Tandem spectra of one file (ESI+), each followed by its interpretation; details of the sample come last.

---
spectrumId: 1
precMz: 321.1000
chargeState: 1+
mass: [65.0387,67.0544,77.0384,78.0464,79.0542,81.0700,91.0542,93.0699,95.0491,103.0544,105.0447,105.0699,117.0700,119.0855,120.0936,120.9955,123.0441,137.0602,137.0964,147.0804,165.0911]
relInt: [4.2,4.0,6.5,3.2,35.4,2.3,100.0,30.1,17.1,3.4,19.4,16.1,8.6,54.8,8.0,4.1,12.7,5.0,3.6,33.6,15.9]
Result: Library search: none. Formula: undetermined. Small ions: 165.0911 C10H13O2+, 123.0441 C7H7O2+, 119.0855 C9H11+, 117.0700 C9H9+, 105.0699 C8H9+, 105.0447 C6H5N2+, 95.0491 C6H7O+, 93.0699 C7H9+, 91.0542 C7H7+, 79.0542 C6H7+, 77.0384 C6H5+. Eluted at 3.2 min. Energy setting: 60.

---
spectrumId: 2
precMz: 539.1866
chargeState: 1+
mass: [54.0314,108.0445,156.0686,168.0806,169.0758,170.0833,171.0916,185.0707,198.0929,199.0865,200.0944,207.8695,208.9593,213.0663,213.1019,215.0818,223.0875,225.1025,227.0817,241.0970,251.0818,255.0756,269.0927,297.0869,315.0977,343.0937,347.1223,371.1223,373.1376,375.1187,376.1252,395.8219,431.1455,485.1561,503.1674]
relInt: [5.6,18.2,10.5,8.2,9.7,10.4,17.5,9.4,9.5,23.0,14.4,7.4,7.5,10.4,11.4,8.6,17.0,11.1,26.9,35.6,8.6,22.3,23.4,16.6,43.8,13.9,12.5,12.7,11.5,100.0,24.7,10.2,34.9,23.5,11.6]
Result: Ion formula probably C24H31N2O12+. Eluted at 3.3 min. Energy setting: 60.
Peaks: 485.1561 = C24H25N2O9+; 431.1455 = C21H23N2O8+; 376.1252 = C18H20N2O7+•; 375.1187 = C18H19N2O7+; 315.0977 = C16H15N2O5+; 297.0869 = C16H13N2O4+; 269.0927 = C15H13N2O3+; 255.0756 = C14H11N2O3+; 251.0818 = C15H11N2O2+; 241.0970 = C14H13N2O2+; 227.0817 = C13H11N2O2+; 225.1025 = C14H13N2O+; 215.0818 = C12H11N2O2+; 213.1019 = C13H13N2O+; 213.0663 = C12H9N2O2+; 200.0944 = C12H12N2O+•; 199.0865 = C12H11N2O+; 185.0707 = C11H9N2O+; 171.0916 = C11H11N2+; 170.0833 = C11H10N2+•; 169.0758 = C11H9N2+; 168.0806 = C12H10N+; 156.0686 = C10H8N2+•; 108.0445 = C6H6NO+

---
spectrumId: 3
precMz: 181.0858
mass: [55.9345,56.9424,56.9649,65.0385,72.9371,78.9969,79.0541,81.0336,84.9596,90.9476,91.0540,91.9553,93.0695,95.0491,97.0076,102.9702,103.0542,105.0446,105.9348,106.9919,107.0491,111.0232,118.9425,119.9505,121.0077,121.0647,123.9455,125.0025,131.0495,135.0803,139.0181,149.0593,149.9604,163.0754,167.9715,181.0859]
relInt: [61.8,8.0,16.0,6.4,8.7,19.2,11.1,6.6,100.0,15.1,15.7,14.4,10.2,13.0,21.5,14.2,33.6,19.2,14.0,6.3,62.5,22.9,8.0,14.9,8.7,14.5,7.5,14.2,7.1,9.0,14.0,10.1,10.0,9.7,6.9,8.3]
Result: Ion formula probably C10H13O3+. Some main peaks are unassigned, so the spectrum may be mixed. Eluted at 3.3 min. Energy setting: 60.

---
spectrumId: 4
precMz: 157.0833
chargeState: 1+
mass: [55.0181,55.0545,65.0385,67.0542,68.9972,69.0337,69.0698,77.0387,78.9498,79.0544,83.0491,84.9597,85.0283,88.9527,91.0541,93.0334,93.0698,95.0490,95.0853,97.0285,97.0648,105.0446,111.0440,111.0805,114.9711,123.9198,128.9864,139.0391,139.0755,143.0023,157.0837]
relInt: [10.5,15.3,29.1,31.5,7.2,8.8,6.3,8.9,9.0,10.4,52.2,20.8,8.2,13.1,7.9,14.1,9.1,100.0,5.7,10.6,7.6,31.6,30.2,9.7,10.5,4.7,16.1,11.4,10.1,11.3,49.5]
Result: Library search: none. Formula: undetermined. Small ions: 111.0440 C6H7O2+, 97.0285 C5H5O2+, 85.0283 C4H5O2+, 83.0491 C5H7O+. Eluted at 3.3 min. Energy setting: 60.

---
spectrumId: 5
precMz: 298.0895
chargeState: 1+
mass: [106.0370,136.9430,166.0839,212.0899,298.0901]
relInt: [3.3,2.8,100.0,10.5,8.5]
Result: Ion formula probably C11H17NNaO7+. Eluted at 3.3 min. Energy setting: 60.
Peaks: 298.0901 = C11H17NNaO7+ (precursor); 212.0899 = C8H15NNaO4+; 166.0839 = C7H13NNaO2+

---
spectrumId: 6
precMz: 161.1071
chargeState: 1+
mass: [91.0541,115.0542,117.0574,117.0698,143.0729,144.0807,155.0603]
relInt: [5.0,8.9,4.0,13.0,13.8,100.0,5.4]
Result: Likely Tryptamine, NCCc1c[nH]c2ccccc12 (C10H12N2, [M+H]+). Class: Indoles and derivatives. Eluted at 3.4 min. Energy setting: 60.
Possible structures for C10H12N2 [M+H]+ (probability): Tryptamine, NCCc1c[nH]c2ccccc12 (82%); other (18%)
Peaks: 144.0807 = C10H10N+; 143.0729 = C10H9N+•; 117.0698 = C9H9+; 115.0542 = C9H7+; 91.0541 = C7H7+

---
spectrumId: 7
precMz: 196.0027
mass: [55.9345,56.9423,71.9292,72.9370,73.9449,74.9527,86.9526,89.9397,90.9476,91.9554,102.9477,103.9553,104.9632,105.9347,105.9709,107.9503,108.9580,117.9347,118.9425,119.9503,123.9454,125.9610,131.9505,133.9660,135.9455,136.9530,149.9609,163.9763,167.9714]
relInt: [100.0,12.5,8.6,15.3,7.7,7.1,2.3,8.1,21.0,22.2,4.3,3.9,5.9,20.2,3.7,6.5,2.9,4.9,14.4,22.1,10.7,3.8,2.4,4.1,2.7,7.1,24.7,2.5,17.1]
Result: Likely inorganic or metal-containing ion. Eluted at 3.4 min. Energy setting: 60.

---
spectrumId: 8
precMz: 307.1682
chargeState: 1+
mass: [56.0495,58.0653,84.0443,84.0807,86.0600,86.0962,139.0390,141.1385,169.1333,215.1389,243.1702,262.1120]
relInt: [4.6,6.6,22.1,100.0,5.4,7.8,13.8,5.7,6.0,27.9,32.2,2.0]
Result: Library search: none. Formula candidates: C13H27N2O4S+ 0.72. Top candidate: [M+H]+ of C13H26N2O4S. Under C13H27N2O4S+: peaks explained: 243.1702 C12H23N2O3+, 215.1389 C10H19N2O3+, 169.1333 C9H17N2O+, 141.1385 C8H17N2+, 139.0390 C7H7O3+, 86.0962 C5H12N+, 86.0600 C4H8NO+, 84.0807 C5H10N+, 84.0443 C4H6NO+, 58.0653 C3H8N+, 56.0495 C3H6N+. Eluted at 3.4 min. Energy setting: 60.

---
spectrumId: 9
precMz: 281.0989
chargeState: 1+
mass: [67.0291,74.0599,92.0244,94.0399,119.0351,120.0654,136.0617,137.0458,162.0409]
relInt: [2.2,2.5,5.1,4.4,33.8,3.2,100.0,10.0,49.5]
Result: [M+H]+ of C10H12N6O4; best candidate, uncertain: 3-hydroxy-2-(7H-purin-6-ylcarbamoylamino)butanoic acid, CC(O)C(NC(=O)Nc1ncnc2nc[nH]c12)C(=O)O. Eluted at 3.5 min. Energy setting: 60.
Possible structures for C10H12N6O4 [M+H]+ (probability): 3-hydroxy-2-(7H-purin-6-ylcarbamoylamino)butanoic acid, CC(O)C(NC(=O)Nc1ncnc2nc[nH]c12)C(=O)O (64%); other (36%)
Peaks: 162.0409 = C6H4N5O+; 137.0458 = C5H5N4O+; 136.0617 = C5H6N5+; 119.0351 = C5H3N4+; 94.0399 = C4H4N3+; 92.0244 = C4H2N3+

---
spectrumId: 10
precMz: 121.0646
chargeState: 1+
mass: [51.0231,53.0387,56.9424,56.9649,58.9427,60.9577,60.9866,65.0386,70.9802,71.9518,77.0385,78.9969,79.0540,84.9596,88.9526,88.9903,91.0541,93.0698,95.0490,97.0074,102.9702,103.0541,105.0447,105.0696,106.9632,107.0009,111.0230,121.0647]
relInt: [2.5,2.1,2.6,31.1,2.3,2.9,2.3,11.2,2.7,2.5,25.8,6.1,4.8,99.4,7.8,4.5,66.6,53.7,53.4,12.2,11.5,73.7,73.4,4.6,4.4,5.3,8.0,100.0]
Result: The ion is C8H9O+. The spectrum may be mixed. Eluted at 3.5 min. Energy setting: 60.
Peaks: 121.0647 = C8H9O+ (precursor); 103.0541 = C8H7+; 95.0490 = C6H7O+; 93.0698 = C7H9+; 91.0541 = C7H7+; 79.0540 = C6H7+; 77.0385 = C6H5+; 65.0386 = C5H5+

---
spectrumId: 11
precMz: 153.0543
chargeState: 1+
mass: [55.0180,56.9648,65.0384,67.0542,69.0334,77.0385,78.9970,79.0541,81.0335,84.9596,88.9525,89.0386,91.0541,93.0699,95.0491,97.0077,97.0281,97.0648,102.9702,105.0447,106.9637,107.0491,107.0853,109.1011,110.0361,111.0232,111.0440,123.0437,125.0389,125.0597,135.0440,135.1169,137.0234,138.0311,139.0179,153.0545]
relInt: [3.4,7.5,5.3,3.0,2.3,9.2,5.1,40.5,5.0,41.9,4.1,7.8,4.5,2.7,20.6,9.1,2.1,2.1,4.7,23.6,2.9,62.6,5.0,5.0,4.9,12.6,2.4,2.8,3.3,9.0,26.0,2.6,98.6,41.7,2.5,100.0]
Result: Ion C8H9O3+, likely [M+H]+ of C8H8O3; structure open. Eluted at 3.5 min. Energy setting: 60.
Possible structures for C8H8O3 [M+H]+ (probability): 2',4'-dihydroxyacetophenone, CC(=O)c1ccc(O)cc1O (11%); 2',3'-Dihydroxyacetophenone, CC(=O)c1cccc(O)c1O (11%); 2,6-dihydroxyacetophenone, CC(=O)c1c(O)cccc1O (6%); other (72%)
Peaks: 153.0545 = C8H9O3+ (precursor); 138.0311 = C7H6O3+•; 137.0234 = C7H5O3+; 135.0440 = C8H7O2+; 125.0597 = C7H9O2+; 107.0491 = C7H7O+; 95.0491 = C6H7O+; 91.0541 = C7H7+; 89.0386 = C7H5+; 81.0335 = C5H5O+; 79.0541 = C6H7+; 77.0385 = C6H5+; 65.0384 = C5H5+

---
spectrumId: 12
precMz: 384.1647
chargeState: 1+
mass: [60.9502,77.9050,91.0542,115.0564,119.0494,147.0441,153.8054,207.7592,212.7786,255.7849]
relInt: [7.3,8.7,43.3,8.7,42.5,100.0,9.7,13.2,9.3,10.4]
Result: Ion formula probably C18H26NO8+. Eluted at 3.6 min. Energy setting: 60.
Peaks: 147.0441 = C9H7O2+; 119.0494 = C8H7O+; 91.0542 = C7H7+

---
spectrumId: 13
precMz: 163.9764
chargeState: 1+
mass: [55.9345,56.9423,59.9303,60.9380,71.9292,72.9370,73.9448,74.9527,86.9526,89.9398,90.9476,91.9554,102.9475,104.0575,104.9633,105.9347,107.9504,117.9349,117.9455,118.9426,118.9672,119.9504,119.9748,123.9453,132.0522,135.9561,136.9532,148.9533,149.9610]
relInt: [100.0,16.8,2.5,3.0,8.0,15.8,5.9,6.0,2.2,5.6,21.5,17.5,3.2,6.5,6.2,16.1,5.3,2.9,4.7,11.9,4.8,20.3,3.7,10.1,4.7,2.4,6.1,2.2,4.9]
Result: Likely inorganic or metal-containing ion. Eluted at 3.6 min. Energy setting: 60.

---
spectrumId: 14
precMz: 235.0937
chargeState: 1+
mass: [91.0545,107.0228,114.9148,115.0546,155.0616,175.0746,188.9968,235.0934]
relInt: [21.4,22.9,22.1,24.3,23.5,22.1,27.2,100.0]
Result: The ion is C11H16NaO4+. This ion alone may not settle the call. Eluted at 3.7 min. Energy setting: 60.

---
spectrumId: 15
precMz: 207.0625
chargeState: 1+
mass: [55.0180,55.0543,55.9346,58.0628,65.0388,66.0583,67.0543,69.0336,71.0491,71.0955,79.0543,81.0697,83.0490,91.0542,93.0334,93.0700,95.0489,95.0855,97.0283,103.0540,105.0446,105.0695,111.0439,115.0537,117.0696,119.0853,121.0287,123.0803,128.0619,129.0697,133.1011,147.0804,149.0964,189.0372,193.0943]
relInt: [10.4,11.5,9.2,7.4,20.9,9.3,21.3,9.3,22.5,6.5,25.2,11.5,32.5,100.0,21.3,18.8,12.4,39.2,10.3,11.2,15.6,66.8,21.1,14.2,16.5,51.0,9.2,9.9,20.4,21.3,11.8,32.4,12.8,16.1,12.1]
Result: Ion formula probably C9H12NaO4+. Eluted at 3.7 min. Energy setting: 60.
Peaks: 123.0803 = C8H11O+; 121.0287 = C7H5O2+; 115.0537 = C9H7+; 111.0439 = C6H7O2+; 105.0695 = C8H9+; 103.0540 = C8H7+; 97.0283 = C5H5O2+; 95.0855 = C7H11+; 95.0489 = C6H7O+; 93.0700 = C7H9+; 93.0334 = C6H5O+; 91.0542 = C7H7+; 83.0490 = C5H7O+; 81.0697 = C6H9+; 79.0543 = C6H7+; 71.0491 = C4H7O+; 69.0336 = C4H5O+; 67.0543 = C5H7+; 65.0388 = C5H5+; 55.0543 = C4H7+; 55.0180 = C3H3O+

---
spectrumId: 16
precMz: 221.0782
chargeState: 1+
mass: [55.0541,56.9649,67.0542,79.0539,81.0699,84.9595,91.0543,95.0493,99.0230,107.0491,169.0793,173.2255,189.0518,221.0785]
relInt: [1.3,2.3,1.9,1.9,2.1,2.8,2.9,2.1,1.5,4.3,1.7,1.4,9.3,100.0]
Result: Ion formula probably C10H14NaO4+. Eluted at 3.8 min. Energy setting: 60.
Peaks: 221.0785 = C10H14NaO4+ (precursor); 189.0518 = C9H10NaO3+; 107.0491 = C7H7O+; 95.0493 = C6H7O+; 91.0543 = C7H7+; 81.0699 = C6H9+; 79.0539 = C6H7+; 67.0542 = C5H7+; 55.0541 = C4H7+

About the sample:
Organism: Quercus ilex
Acquired on: Thermo Q Exactive Orbitrap
Time: day 12
Treatment: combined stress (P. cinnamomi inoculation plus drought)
Method: positive mode
Material: leaf
Run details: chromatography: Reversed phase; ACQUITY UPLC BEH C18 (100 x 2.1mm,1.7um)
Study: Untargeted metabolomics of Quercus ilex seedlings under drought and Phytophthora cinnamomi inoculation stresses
